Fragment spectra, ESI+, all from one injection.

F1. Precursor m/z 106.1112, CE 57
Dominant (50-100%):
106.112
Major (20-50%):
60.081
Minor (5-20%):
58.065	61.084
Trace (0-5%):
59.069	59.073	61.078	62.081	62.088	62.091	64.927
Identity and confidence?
By mass alone: 60.081 C3H10N+. No confident formula. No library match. It comes off at 5.2 min.

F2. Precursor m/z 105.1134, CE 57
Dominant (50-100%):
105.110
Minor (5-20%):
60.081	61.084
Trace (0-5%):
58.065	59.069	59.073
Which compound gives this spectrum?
By mass alone: 60.081 C3H10N+, 58.065 C3H8N+. No confident formula. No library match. The spectrum may be mixed. It comes off at 5.2 min.

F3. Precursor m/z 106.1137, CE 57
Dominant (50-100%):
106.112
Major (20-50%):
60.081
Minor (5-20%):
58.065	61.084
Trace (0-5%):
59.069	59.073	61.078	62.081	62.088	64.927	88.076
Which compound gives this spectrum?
Likely Choline, C[N+](C)(C)CCO (C5H14NO, [M]+). Class: Organonitrogen compounds. What was isolated is the M+2 isotope of that ion. (p = 0.87). It comes off at 5.2 min.

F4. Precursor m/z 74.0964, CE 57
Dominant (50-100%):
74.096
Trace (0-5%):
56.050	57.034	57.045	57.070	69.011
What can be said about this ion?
Composition C4H12N+; not identified further. May be an in-source fragment. It comes off at 5.2 min.

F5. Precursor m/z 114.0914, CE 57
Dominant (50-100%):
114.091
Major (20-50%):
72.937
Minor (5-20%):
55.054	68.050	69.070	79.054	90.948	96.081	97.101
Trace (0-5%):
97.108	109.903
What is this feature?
C6H12NO+; most likely C6H11NO as [M+H]+. No structure assigned. It comes off at 5.2 min.

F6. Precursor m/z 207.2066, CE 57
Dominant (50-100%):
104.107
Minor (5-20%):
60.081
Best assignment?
Ion formula probably C10H27N2O2+. (p = 0.66). It comes off at 5.2 min.
Peaks: 104.107 = C5H14NO+ (C5H13NO lost); 60.081 = C3H10N+ (C7H17NO2 lost)

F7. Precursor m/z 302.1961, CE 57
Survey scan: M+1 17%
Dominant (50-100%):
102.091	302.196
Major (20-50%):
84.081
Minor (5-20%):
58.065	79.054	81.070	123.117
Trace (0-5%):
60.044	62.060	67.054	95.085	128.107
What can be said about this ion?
Tentatively CC1(C)CC(OC(=O)CCC(=O)O)CC(C)(C)N1CCO (C15H27NO5, [M+H]+). (p = 0.63). It comes off at 5.2 min.
Structure candidates for C15H27NO5 [M+H]+, most likely first: CC1(C)CC(OC(=O)CCC(=O)O)CC(C)(C)N1CCO 63%; CC1(C)CC(O)CC(C)(C)N1CCOC(=O)CCC(=O)O 5%; CCON1C(C)(C)CC(OC(=O)CCC(=O)O)CC1(C)C 4%; CC(O)N1C(C)(C)CC(OC(=O)CCC(=O)O)CC1(C)C 3%; something else 25%
Peaks: 302.196 = C15H28NO5+ (precursor); 128.107 = C7H14NO+ (C8H14O4 lost); 123.117 = C9H15+ (C6H13NO5 lost); 102.091 = C5H12NO+; 84.081 = C5H10N+; 81.070 = C6H9+; 79.054 = C6H7+; 67.054 = C5H7+; 62.060 = C2H8NO+; 58.065 = C3H8N+

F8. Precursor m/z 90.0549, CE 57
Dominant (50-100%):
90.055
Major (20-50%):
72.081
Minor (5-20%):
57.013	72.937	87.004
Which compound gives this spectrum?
Ion formula probably C3H8NO2+. It comes off at 5.3 min.

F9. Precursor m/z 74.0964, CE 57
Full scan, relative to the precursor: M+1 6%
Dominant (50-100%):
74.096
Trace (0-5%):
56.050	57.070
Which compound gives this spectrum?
Composition C4H12N+; not identified further. May be an in-source fragment. (p = 1.00). It comes off at 5.3 min.
Peaks: 74.096 = C4H12N+ (precursor); 57.070 = C4H9+ (NH3 lost)

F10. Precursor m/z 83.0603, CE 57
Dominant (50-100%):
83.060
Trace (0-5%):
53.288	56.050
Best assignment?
C4H7N2+; most likely C4H6N2 as [M+H]+. No structure assigned. A better scan would help confirm this. (p = 0.86). It comes off at 5.3 min.
Structure candidates for C4H6N2 [M+H]+, most likely first: Fomepizole, Cc1cn[nH]c1 31%; 4-methylimidazole, Cc1cnc[nH]1 5%; N-methylpyrazole, Cn1cccn1 3%; 5-methyl-1H-pyrazole, Cc1ccn[nH]1 3%; 1-Methylimidazole, Cn1ccnc1 3%; something else 55%
Peaks: 83.060 = C4H7N2+ (precursor); 56.050 = C3H6N+ (HCN lost)

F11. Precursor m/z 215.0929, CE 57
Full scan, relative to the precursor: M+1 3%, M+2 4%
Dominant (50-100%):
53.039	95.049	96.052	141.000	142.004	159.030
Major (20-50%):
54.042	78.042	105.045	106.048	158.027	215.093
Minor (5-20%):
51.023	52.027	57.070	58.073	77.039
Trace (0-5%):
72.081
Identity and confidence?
Mass differences fit C4H8 to 159.030. By mass alone: 105.045 C6H5N2+, 95.049 C6H7O+, 77.039 C6H5+, 57.070 C4H9+, 53.039 C4H5+, 51.023 C4H3+. No confident formula. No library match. It comes off at 5.3 min.

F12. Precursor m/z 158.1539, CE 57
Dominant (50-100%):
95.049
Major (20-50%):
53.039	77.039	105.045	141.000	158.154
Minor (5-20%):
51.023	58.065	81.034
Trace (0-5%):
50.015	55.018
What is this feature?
Ion formula probably C9H20NO+. The call may need more than this one scan. Some main peaks are unassigned, so the spectrum may be mixed. The spectrum may be mixed. It comes off at 5.3 min.

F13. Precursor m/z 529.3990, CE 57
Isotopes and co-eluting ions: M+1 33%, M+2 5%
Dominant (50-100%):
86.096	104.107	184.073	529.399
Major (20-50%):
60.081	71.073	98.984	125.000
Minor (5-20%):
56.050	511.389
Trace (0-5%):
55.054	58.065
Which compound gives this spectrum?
Mass differences fit H2O to 511.389. By mass alone: 104.107 C5H14NO+, 86.096 C5H12N+, 60.081 C3H10N+, 56.050 C3H6N+. Often a marker: 104.107 (choline); isomers are possible. No confident formula. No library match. It comes off at 5.3 min.

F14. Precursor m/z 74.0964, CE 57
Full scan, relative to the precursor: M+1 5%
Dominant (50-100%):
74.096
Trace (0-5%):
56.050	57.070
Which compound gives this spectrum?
Composition C4H12N+; not identified further. Class: Organonitrogen compounds. May be an in-source fragment. (p = 1.00). It comes off at 5.3 min.
Peaks: 74.096 = C4H12N+ (precursor); 57.070 = C4H9+ (NH3 lost)

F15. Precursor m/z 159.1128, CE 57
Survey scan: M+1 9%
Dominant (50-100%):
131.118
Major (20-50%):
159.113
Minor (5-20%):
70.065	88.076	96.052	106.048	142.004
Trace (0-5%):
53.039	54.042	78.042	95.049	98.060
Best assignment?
Likely 4-(2-hydroxyethyl)piperazine-1-carbaldehyde, O=CN1CCN(CCO)CC1 (C7H14N2O2, [M+H]+). (p = 0.72). It comes off at 5.3 min.
Structure candidates for C7H14N2O2 [M+H]+, most likely first: 4-(2-hydroxyethyl)piperazine-1-carbaldehyde, O=CN1CCN(CCO)CC1 72%; 1-(2-hydroxyethyl)-3-methylpiperazin-2-one, CC1NCCN(CCO)C1=O 6%; something else 22%
Peaks: 159.113 = C7H15N2O2+ (precursor); 131.118 = C6H15N2O+ (CO lost); 88.076 = C4H10NO+ (C3H5NO lost); 70.065 = C4H8N+ (C3H7NO2 lost)

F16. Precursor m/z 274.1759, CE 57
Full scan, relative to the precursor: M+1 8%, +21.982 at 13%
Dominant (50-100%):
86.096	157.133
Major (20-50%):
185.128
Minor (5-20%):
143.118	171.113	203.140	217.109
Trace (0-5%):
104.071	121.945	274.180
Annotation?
C12H24N3O4+; most likely C12H23N3O4 as [M+H]+. No structure assigned. (p = 0.98). It comes off at 5.3 min.
Structure candidates for C12H23N3O4 [M+H]+, most likely first: Ile-Ala-Ala, CCC(C)C(N)C(=O)NC(C)C(=O)NC(C)C(=O)O 13%; Leu-Ala-Ala, CC(C)CC(N)C(=O)NC(C)C(=O)NC(C)C(=O)O 7%; Ala-Ile-Ala, CCC(C)C(NC(=O)C(C)N)C(=O)NC(C)C(=O)O 5%; Ala-Leu-Ala, CC(C)CC(NC(=O)C(C)N)C(=O)NC(C)C(=O)O 3%; something else 72%
Peaks: 203.140 = C9H19N2O3+ (C3H5NO lost); 185.128 = C9H17N2O2+ (C3H7NO2 lost); 171.113 = C8H15N2O2+ (C4H9NO2 lost); 157.133 = C8H17N2O+ (C4H7NO3 lost); 143.118 = C7H15N2O+ (C5H9NO3 lost); 104.071 = C4H10NO2+ (C8H14N2O2 lost); 86.096 = C5H12N+ (C7H12N2O4 lost)

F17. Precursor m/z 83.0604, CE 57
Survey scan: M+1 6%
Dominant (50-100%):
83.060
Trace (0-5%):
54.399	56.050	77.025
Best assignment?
C4H7N2+; most likely C4H6N2 as [M+H]+. No structure assigned. A better scan would help confirm this. (p = 0.82). It comes off at 5.4 min.
Structure candidates for C4H6N2 [M+H]+, most likely first: Fomepizole, Cc1cn[nH]c1 28%; 1-Methylimidazole, Cn1ccnc1 5%; 4-methylimidazole, Cc1cnc[nH]1 4%; something else 63%
Peaks: 83.060 = C4H7N2+ (precursor); 56.050 = C3H6N+ (HCN lost)

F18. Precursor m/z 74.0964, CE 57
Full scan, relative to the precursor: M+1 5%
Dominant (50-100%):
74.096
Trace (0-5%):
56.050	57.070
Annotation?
Composition C4H12N+; not identified further. May be an in-source fragment. (p = 1.00). It comes off at 5.4 min.
Peaks: 74.096 = C4H12N+ (precursor); 57.070 = C4H9+ (NH3 lost)

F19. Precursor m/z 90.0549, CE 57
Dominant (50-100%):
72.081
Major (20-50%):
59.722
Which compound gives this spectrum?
Ion formula probably C3H8NO2+. A better scan would help confirm this. Some main peaks are unassigned, so the spectrum may be mixed. It comes off at 5.4 min.

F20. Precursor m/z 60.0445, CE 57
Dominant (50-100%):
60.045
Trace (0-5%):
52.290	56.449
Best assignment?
Composition C2H6NO+; not identified further. May be an in-source fragment. The spectrum may be mixed. It comes off at 5.4 min.

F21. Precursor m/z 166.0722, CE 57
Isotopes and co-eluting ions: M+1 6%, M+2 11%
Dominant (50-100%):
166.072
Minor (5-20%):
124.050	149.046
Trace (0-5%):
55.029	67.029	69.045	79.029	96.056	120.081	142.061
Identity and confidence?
Tentatively 7-MeG, Cn1cnc2nc(N)nc(O)c21 (C6H7N5O, [M+H]+). Class: Imidazopyrimidines. (p = 0.68). It comes off at 5.4 min.
Structure candidates for C6H7N5O [M+H]+, most likely first: 7-MeG, Cn1cnc2nc(N)nc(O)c21 68%; 9-Methylguanine, Cn1cnc2c(O)nc(N)nc21 6%; something else 26%
Peaks: 166.072 = C6H8N5O+ (precursor); 149.046 = C6H5N4O+ (NH3 lost); 124.050 = C5H6N3O+ (CH2N2 lost); 96.056 = C4H6N3+ (C2H2N2O lost); 79.029 = C4H3N2+ (C2H5N3O lost); 69.045 = C3H5N2+ (C3H3N3O lost); 67.029 = C3H3N2+ (C3H5N3O lost); 55.029 = C2H3N2+ (C4H5N3O lost)

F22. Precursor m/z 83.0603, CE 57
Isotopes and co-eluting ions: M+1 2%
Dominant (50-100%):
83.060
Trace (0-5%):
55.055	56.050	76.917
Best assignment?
C4H7N2+; most likely C4H6N2 as [M+H]+. No structure assigned. (p = 0.87). It comes off at 5.4 min.
Structure candidates for C4H6N2 [M+H]+, most likely first: Fomepizole, Cc1cn[nH]c1 27%; 4-methylimidazole, Cc1cnc[nH]1 3%; something else 70%
Peaks: 83.060 = C4H7N2+ (precursor); 56.050 = C3H6N+ (HCN lost)

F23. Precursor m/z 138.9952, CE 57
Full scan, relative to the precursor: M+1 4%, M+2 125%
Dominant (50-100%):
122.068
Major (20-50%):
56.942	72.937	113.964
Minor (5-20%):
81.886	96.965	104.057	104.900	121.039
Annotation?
Reads as inorganic or metal-containing ion. A better scan would help confirm this. (p = 0.78). It comes off at 5.4 min.

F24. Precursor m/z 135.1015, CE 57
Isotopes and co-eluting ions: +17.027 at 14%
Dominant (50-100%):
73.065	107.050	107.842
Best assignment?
Composition C6H15O3+; not identified further. A better scan would help confirm this. Some main peaks are unassigned, so the spectrum may be mixed. It comes off at 5.5 min.

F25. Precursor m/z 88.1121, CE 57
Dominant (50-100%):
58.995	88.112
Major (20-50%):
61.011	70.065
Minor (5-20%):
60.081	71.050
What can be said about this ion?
Composition C5H14N+; not identified further. A better scan would help confirm this. The spectrum may be mixed. It comes off at 5.5 min.

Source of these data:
Organism or sample type: Homo sapiens; Rickettsia parkeri
Acquired on: Thermo Q Exactive HF hybrid Orbitrap
This injection: strain: A549; time: 4 days; material: A549 cells; treatment: Rickettsia parkeri infection; genotype: Rickettsia parkeri & human
Title: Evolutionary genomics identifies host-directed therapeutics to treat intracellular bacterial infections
